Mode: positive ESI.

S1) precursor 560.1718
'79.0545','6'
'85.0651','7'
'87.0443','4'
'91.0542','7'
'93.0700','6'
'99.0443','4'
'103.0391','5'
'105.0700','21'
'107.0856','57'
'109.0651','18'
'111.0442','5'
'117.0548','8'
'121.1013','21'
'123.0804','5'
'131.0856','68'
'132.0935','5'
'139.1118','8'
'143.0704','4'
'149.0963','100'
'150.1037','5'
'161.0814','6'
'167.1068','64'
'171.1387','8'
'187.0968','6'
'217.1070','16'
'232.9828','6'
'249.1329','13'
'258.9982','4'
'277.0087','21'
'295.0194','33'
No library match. Tentative formulas, best first: C22H30N3O14+ (score 0.12, explains 100%). Fragments with one fitting formula: 171.1387 C10H19O2+, 149.0963 C10H13O+, 139.1118 C9H15O+, 131.0856 C10H11+, 123.0804 C8H11O+, 121.1013 C9H13+, 117.0548 C5H9O3+, 111.0442 C6H7O2+, 109.0651 C7H9O+, 107.0856 C8H11+, 105.0700 C8H9+, 93.0700 C7H9+, 91.0542 C7H7+, 85.0651 C5H9O+, 79.0545 C6H7+. RT 10.0 min.

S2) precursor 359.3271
'81.0702','7' (C6H9+)
'83.0860','6' (C6H11+)
'93.0700','9' (C7H9+)
'95.0856','13' (C7H11+)
'105.0699','5' (C8H9+)
'107.0857','6' (C8H11+)
'109.1014','8' (C8H13+)
'119.0856','5' (C9H11+)
'121.1014','6' (C9H13+)
'125.0964','4' (C8H13O+)
'133.1017','5' (C10H13+)
'149.0601','10'
'150.0632','6'
'161.1327','10' (C12H17+)
'179.1434','11' (C12H19O+)
'197.1532','12' (C12H21O2+)
'214.1805','100' (C12H24NO2+)
'215.1645','5' (C12H23O3+)
'341.2112','7'
'341.2511','5'
Ion formula probably C20H43N2O3+. This spectrum alone may not be enough to confirm it. RT 10.0 min.

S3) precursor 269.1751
'81.0701','4' (C6H9+)
'83.0857','6' (C6H11+)
'95.0857','9' (C7H11+)
'107.0857','7' (C8H11+)
'109.1013','21' (C8H13+)
'111.0807','5' (C7H11O+)
'121.1013','6' (C9H13+)
'123.1167','5' (C9H15+)
'125.0962','5' (C8H13O+)
'135.0806','12' (C9H11O+)
'137.0962','10' (C9H13O+)
'139.0756','11' (C8H11O2+)
'139.1118','39' (C9H15O+)
'149.1328','14' (C11H17+)
'151.1483','11' (C11H19+)
'167.1432','7' (C11H19O+)
'175.1487','4' (C13H19+ loss of C2H6O4)
'191.1433','9' (C13H19O+ loss of C2H6O3)
'193.1013','5'
'193.1589','10' (C13H21O+ loss of C2H4O3)
'195.1381','100' (C12H19O2+ loss of C3H6O2)
'209.1342','4'
'227.1433','9'
'237.1487','6' (C14H21O3+ loss of CH4O)
'251.1426','4'
'251.2009','5'
'269.1727','12' (precursor)
Likely formula C15H24O4 ([M+H]+, ion C15H25O4+). RT 9.9 min.

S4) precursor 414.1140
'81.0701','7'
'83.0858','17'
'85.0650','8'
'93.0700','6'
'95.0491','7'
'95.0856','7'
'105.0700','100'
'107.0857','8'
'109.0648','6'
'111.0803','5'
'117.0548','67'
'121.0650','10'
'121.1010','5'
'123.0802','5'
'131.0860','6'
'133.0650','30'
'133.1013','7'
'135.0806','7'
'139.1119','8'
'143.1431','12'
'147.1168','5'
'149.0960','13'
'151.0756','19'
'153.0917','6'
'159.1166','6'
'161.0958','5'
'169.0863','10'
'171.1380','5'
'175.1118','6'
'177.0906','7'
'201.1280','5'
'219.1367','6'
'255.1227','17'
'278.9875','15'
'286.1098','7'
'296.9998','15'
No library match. Tentative formulas, best first: C16H20N3O10+ (score 0.28, explains 95%). Fragments with one fitting formula: 171.1380 C10H19O2+, 159.1166 C12H15+, 153.0917 C9H13O2+, 149.0960 C10H13O+, 147.1168 C11H15+, 143.1431 C9H19O+, 139.1119 C9H15O+, 135.0806 C9H11O+, 133.1013 C10H13+, 131.0860 C10H11+, 121.1010 C9H13+, 121.0650 C8H9O+, 117.0548 C5H9O3+, 109.0648 C7H9O+, 107.0857 C8H11+, 105.0700 C8H9+, 95.0856 C7H11+, 95.0491 C6H7O+, 93.0700 C7H9+, 85.0650 C5H9O+, 83.0858 C6H11+, 81.0701 C6H9+. RT 10.0 min.

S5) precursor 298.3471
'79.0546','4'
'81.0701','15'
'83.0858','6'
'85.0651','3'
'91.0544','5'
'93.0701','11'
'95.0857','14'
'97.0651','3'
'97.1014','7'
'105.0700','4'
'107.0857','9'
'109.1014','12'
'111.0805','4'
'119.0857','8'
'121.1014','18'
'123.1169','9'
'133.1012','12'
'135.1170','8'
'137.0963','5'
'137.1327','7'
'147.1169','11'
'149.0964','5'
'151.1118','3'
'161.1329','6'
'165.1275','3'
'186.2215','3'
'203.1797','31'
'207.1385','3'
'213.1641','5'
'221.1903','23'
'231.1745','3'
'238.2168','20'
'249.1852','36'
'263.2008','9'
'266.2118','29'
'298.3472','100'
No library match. No confident formula. Fragments with one fitting formula: 97.1014 C7H13+, 97.0651 C6H9O+, 95.0857 C7H11+, 93.0701 C7H9+, 91.0544 C7H7+, 85.0651 C5H9O+, 83.0858 C6H11+, 81.0701 C6H9+, 79.0546 C6H7+. RT 10.1 min.

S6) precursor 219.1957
'83.0858','13' (C6H11+)
'89.0599','100'
'101.0962','23' (C6H13O+)
'105.0699','6'
'107.0704','16' (C4H11O3+)
'107.0857','6' (C8H11+)
'119.0856','8'
'121.1013','6' (C9H13+ loss of C3H14O3)
'133.1012','6'
'145.1013','10'
'145.1224','9' (C8H17O2+ loss of C4H10O)
'159.1171','10'
'161.1327','35'
'163.1331','6' (C8H19O3+ loss of C4H8)
'173.1326','7'
'201.1639','33'
[M+H]+ of C12H26O3; a weak lead is 1-[2-(2-butoxyethoxy)ethoxy]butane, CCCCOCCOCCOCCCC or something close to it. Likely class: Organooxygen compounds. RT 10.0 min.

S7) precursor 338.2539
'83.0857','9' (C6H11+)
'87.0442','16' (C4H7O2+)
'89.0599','100' (C4H9O2+)
'93.0698','9' (C7H9+)
'95.0854','15' (C7H11+)
'99.0442','9' (C5H7O2+)
'101.0965','9' (C6H13O+)
'103.0389','10' (C4H7O3+)
'105.0335','12' (C7H5O+)
'105.0702','9' (C8H9+)
'107.0854','16' (C8H11+)
'109.0648','10' (C7H9O+)
'109.1013','10' (C8H13+)
'113.0596','9' (C6H9O2+)
'121.1011','12' (C9H13+)
'131.0856','10' (C10H11+)
'133.0860','17' (C6H13O3+)
'145.1224','49' (C8H17O2+)
'147.1178','8' (C11H15+)
'149.0964','19' (C10H13O+)
'151.1118','8' (C10H15O+)
'163.1120','8' (C11H15O+)
'167.1067','16' (C10H15O2+)
'195.1229','33' (C8H19O5+)
'199.1330','14'
'203.0836','17'
'203.1274','14'
'221.0766','9'
'251.1439','10'
'261.1861','8'
'262.1891','21'
'275.2014','12'
'303.1962','13'
'303.2325','10'
'320.2311','10'
'321.2065','14'
Likely formula C16H32O6 ([M+NH4]+, ion C16H36NO6+). RT 10.0 min.

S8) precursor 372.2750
'81.0700','22' (C6H9+)
'83.0856','14' (C6H11+)
'84.0810','100' (C5H10N+)
'85.0649','17' (C5H9O+)
'91.0544','14' (C7H7+)
'93.0701','15' (C7H9+)
'95.0857','28' (C7H11+)
'99.0441','17' (C5H7O2+)
'107.0858','18' (C8H11+)
'109.0651','13' (C7H9O+)
'109.1013','19' (C8H13+)
'111.0805','14' (C7H11O+)
'133.1014','15' (C10H13+)
'149.0598','12' (C9H9O2+)
'149.0965','11' (C10H13O+)
'151.1122','16' (C10H15O+)
'153.0912','17' (C9H13O2+)
'155.1071','16' (C9H15O2+)
'165.0916','13' (C10H13O2+)
'173.1177','13' (C9H17O3+)
'201.1261','12'
'211.1320','11'
'212.1277','17' (C11H18NO3+)
'219.1380','27'
'226.1446','47' (C12H20NO3+)
'237.1483','37'
'244.1548','24' (C12H22NO4+)
'268.2636','13' (C17H34NO+)
'269.2673','83'
'283.2829','13'
'327.2348','13'
'336.2504','20'
'337.1835','12'
'337.2373','16' (C20H33O4+ loss of H2O + NH3)
'354.3150','13'
'372.2771','22' (precursor)
Ion formula probably C20H38NO5+. RT 9.9 min.

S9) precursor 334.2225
'81.0702','5' (C6H9+)
'83.0858','6' (C6H11+)
'89.0599','98' (C4H9O2+)
'95.0855','7' (C7H11+)
'97.1015','6' (C7H13+)
'107.0857','5' (C8H11+)
'109.1015','13' (C8H13+)
'111.0443','5' (C6H7O2+)
'111.0805','7' (C7H11O+)
'113.0598','57' (C6H9O2+)
'115.0754','7' (C6H11O2+)
'121.1016','4' (C9H13+)
'125.0960','7' (C8H13O+)
'129.0914','6' (C7H13O2+)
'143.0707','6' (C7H11O3+)
'145.1225','100' (C8H17O2+)
'155.1069','27' (C9H15O2+)
'157.1223','14' (C9H17O2+)
'161.0813','6' (C7H13O4+)
'183.1382','5' (C11H19O2+)
'193.1228','6'
'197.1540','4' (C12H21O2+)
'199.0965','42'
'199.1332','13' (C11H19O3+)
'257.1754','5' (C14H25O4+ loss of C2H7NO2)
'299.2032','11'
'317.2149','19'
Likely formula C16H28O6 ([M+NH4]+, ion C16H32NO6+). RT 10.0 min.

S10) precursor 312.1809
'89.0598','15' (C4H9O2+)
'105.0336','70' (C7H5O+)
'145.1225','6' (C8H17O2+)
'149.0599','100' (C9H9O2+)
'177.0548','31'
'239.0916','10' (C12H15O5+ loss of C4H11N)
'295.1543','5' (C16H23O5+ loss of NH3)
[M+NH4]+ of C16H22O5; best candidate, uncertain: 2-(2-butoxyethoxy)ethyl 2-oxo-2-phenylacetate, CCCCOCCOCCOC(=O)C(=O)c1ccccc1. Likely class: Benzene and substituted derivatives. RT 10.1 min.
Candidates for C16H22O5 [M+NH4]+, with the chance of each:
0.65 2-(2-butoxyethoxy)ethyl 2-oxo-2-phenylacetate, CCCCOCCOCCOC(=O)C(=O)c1ccccc1
0.35 other

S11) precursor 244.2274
'81.0701','9' (C6H9+)
'83.0857','8' (C6H11+)
'85.1014','15' (C6H13+)
'95.0856','27' (C7H11+)
'109.1013','20' (C8H13+)
'123.1169','4' (C9H15+)
'141.0911','17'
'183.1745','11' (C12H23O+ loss of C2H7NO)
'226.2167','24' (C14H28NO+ loss of H2O)
'227.2008','94' (C14H27O2+ loss of NH3)
'244.2274','100' (precursor)
[M+H]+ of C14H29NO2; a weak lead is N-lauroylethanolamine, CCCCCCCCCCCC(=O)NCCO or something close to it. Likely class: Organonitrogen compounds. RT 9.9 min.
Candidates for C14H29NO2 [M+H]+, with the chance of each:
0.51 N-lauroylethanolamine, CCCCCCCCCCCC(=O)NCCO
0.11 N-(3-hydroxypropyl)undecanamide, CCCCCCCCCCC(=O)NCCCO
0.05 2-aminoethyl dodecanoate, CCCCCCCCCCCC(=O)OCCN
0.33 other

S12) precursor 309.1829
'98.9843','15' (H4O4P+)
'131.0859','4' (C10H11+)
'139.0156','100' (C3H8O4P+)
'197.0575','34' (C6H14O5P+)
Ion formula probably C14H30O5P+. RT 9.9 min.

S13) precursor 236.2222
'83.0858','10' (C6H11+)
'89.0599','100'
'101.0962','28' (C6H13O+)
'107.0704','18' (C4H11O3+)
'114.0916','6'
'145.1225','34'
'163.1331','21' (C8H19O3+ loss of C4H11N)
'219.1957','37' (C12H27O3+ loss of NH3)
[M+NH4]+ of C12H26O3, probably 1-[2-(2-butoxyethoxy)ethoxy]butane, CCCCOCCOCCOCCCC. Likely class: Organooxygen compounds. RT 10.0 min.
Candidates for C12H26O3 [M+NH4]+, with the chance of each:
0.80 1-[2-(2-butoxyethoxy)ethoxy]butane, CCCCOCCOCCOCCCC
0.20 other

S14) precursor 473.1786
'81.0702','2' (C6H9+)
'83.0856','2' (C6H11+)
'85.0649','2' (C5H9O+)
'87.0443','6' (C4H7O2+)
'93.0700','2' (C7H9+)
'95.0855','3' (C7H11+)
'97.0650','4' (C6H9O+)
'97.1013','3' (C7H13+)
'99.0442','2' (C5H7O2+)
'103.0390','1' (C4H7O3+)
'107.0854','3' (C8H11+)
'109.0648','1' (C7H9O+)
'109.1011','2' (C8H13+)
'111.1169','3' (C8H15+)
'112.1202','2'
'117.0547','3' (C5H9O3+)
'117.0696','1' (C9H9+)
'121.0652','1' (C8H9O+)
'121.1014','3' (C9H13+)
'122.1043','1'
'135.0802','2' (C9H11O+)
'135.1166','1' (C10H15+)
'139.1118','13' (C9H15O+)
'140.1153','9'
'153.0908','3' (C9H13O2+)
'157.1223','5' (C9H17O2+)
'158.1261','3'
'162.1004','1'
'171.1382','14' (C10H19O2+)
'172.1423','9'
'221.1179','3' (C13H17O3+)
'222.1215','2'
'238.1228','2'
'378.2359','4'
'410.2646','2'
'473.1789','100' (precursor)
Ion formula probably C23H30NaO9+. This ion alone may not settle the call. RT 10.0 min.

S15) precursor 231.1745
'83.0493','2' (C5H7O+)
'95.0857','3' (C7H11+)
'101.0598','16'
'105.0700','2' (C8H9+)
'111.0442','20'
'119.0857','3' (C9H11+)
'121.1013','3' (C9H13+)
'129.0547','28'
'131.0856','4' (C10H11+)
'133.1012','6' (C10H13+ loss of C6H10O)
'143.0855','4' (C11H11+ loss of C5H12O)
'145.1013','10' (C11H13+ loss of C5H10O)
'147.0653','23'
'147.1170','6' (C11H15+ loss of C5H8O)
'157.1013','9' (C12H13+ loss of C4H10O)
'159.1169','7' (C12H15+ loss of C4H8O)
'161.0963','3' (C11H13O+ loss of C5H10)
'171.1017','8'
'171.1171','18' (C13H15+ loss of C3H8O)
'173.1326','29' (C13H17+ loss of C3H6O)
'175.1120','3' (C12H15O+ loss of C4H8)
'185.1325','6' (C14H17+ loss of C2H6O)
'187.1481','4' (C14H19+ loss of C2H4O)
'189.1278','4' (C13H17O+ loss of C3H6)
'189.1639','10' (C14H21+ loss of C2H2O)
'198.1405','5'
'203.1797','3' (C15H23+ loss of CO)
'213.1283','3'
'213.1640','54' (C16H21+ loss of H2O)
'231.1747','100' (precursor)
Ion formula probably C16H23O+. RT 10.0 min.

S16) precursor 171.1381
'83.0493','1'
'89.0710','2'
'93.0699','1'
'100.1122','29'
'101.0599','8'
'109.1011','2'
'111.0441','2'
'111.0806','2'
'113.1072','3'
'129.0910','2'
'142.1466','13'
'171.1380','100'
Likely formula C10H18O2 ([M+H]+, ion C10H19O2+). RT 10.0 min.

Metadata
Source given for the study: environmental samples
Instrument: Q Exactive
Run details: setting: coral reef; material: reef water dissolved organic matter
Study: Moorea2021 Diel PearlJam Recharge
Tags: Coral reefs, DOM
